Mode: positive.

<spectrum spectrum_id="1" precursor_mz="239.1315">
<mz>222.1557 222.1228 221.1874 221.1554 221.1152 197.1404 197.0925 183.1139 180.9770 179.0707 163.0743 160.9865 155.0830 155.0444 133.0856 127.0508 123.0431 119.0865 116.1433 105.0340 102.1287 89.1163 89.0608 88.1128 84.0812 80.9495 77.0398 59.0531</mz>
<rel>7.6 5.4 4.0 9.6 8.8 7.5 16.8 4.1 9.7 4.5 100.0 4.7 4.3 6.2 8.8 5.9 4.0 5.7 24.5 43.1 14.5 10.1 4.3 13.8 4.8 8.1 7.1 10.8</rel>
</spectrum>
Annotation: Not annotated. Elutes at 11.9 min.

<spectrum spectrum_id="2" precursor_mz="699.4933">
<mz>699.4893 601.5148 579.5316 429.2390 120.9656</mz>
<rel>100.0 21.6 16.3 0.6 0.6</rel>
<label>"C37H73NaO8P+ precursor" "C37H70NaO4+ (H3PO4 lost)" "C35H72NaO4+" "" ""</label>
</spectrum>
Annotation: Likely formula C37H73O8P ([M+Na]+, ion C37H73NaO8P+). Confidence 0.80. Elutes at 11.9 min.

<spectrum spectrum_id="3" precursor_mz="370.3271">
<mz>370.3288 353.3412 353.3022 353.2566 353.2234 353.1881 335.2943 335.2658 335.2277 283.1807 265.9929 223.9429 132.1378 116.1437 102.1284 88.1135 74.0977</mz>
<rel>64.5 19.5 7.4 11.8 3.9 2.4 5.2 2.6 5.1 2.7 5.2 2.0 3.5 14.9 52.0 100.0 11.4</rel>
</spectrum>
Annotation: Composition C22H44NO3+; not identified further. Elutes at 11.8 min.

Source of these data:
This injection: material: standard lipid mix; run type: standard
Data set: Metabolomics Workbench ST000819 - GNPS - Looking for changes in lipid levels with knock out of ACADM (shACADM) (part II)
